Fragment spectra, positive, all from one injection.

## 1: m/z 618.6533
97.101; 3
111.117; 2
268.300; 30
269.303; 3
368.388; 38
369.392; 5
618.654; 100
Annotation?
Likely formula C42H83NO ([M+H]+, ion C42H84NO+). RT = 3771 s.
Ranked candidates for C42H83NO [M+H]+: 0.50 N-[(Z)-octadec-9-enyl]tetracosanamide, CCCCCCCCC=CCCCCCCCCNC(=O)CCCCCCCCCCCCCCCCCCCCCCC; 0.50 none of these
Peak assignments: 97.101 = C7H13+; 111.117 = C8H15+; 268.300 = C18H38N+; 368.388 = C24H50NO+; 618.654 = C42H84NO+ precursor

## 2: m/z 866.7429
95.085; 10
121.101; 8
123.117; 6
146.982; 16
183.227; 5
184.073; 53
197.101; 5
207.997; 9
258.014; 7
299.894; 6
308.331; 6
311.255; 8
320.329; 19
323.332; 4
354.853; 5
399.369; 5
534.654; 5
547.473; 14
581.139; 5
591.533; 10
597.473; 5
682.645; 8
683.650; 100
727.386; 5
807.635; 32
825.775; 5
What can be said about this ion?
By mass alone: 123.117 C9H15+, 121.101 C9H13+, 95.085 C7H11+. RT = 3778 s

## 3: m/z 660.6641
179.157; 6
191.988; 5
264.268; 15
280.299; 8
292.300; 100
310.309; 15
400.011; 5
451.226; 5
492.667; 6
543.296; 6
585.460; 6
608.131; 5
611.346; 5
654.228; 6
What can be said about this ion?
Reads as inorganic or metal-containing ion. This scan alone may not settle the call. RT = 3783 s

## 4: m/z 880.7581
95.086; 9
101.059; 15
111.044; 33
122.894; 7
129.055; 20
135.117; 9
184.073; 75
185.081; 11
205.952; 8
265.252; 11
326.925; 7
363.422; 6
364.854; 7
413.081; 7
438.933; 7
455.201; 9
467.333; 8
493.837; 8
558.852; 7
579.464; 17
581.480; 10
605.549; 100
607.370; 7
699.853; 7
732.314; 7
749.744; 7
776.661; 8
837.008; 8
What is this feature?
By mass alone: 135.117 C10H15+, 129.055 C6H9O3+, 111.044 C6H7O2+, 95.086 C7H11+. RT = 3823 s

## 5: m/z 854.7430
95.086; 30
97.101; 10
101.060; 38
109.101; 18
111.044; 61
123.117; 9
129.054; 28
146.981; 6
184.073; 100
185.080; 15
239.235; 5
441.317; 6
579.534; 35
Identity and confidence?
By mass alone: 129.054 C6H9O3+, 123.117 C9H15+, 111.044 C6H7O2+, 109.101 C8H13+, 101.060 C5H9O2+, 97.101 C7H13+, 95.086 C7H11+. RT = 3825 s

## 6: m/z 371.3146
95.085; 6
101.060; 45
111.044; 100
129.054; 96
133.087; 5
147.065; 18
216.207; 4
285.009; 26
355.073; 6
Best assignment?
[M+H]+ of C22H42O4, probably Di(2-ethylhexyl) adipate, CCCCC(CC)COC(=O)CCCCC(=O)OCC(CC)CCCC. RT = 3827 s.
Ranked candidates for C22H42O4 [M+H]+: 0.76 Di(2-ethylhexyl) adipate, CCCCC(CC)COC(=O)CCCCC(=O)OCC(CC)CCCC; 0.07 Dioctyl adipate, CCCCCCCCOC(=O)CCCCC(=O)OCCCCCCCC; 0.17 none of these
Peak assignments: 95.085 = C7H11+; 101.060 = C5H9O2+; 111.044 = C6H7O2+; 129.054 = C6H9O3+; 147.065 = C6H11O4+

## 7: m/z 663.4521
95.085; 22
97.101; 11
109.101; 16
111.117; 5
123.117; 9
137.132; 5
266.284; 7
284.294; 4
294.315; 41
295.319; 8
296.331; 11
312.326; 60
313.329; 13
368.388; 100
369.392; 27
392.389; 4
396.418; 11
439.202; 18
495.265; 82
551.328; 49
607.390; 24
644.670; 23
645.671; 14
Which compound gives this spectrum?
Likely formula C42H63O4P ([M+H]+, ion C42H64O4P+). RT = 3832 s

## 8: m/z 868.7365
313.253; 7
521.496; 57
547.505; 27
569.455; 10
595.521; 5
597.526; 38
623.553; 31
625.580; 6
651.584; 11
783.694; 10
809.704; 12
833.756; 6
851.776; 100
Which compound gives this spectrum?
Best ion formula, uncertain: C55H98NO6+. RT = 3851 s

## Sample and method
Source: Homo sapiens
Mass spectrometer: LTQ Orbitrap Velos
Preparation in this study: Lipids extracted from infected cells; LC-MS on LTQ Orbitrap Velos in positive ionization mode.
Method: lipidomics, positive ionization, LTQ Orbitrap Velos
Time: 12 h post-infection
Treatment: mock infection
Material: cells
Strain: 2B4
Dose: MOI 5
Study: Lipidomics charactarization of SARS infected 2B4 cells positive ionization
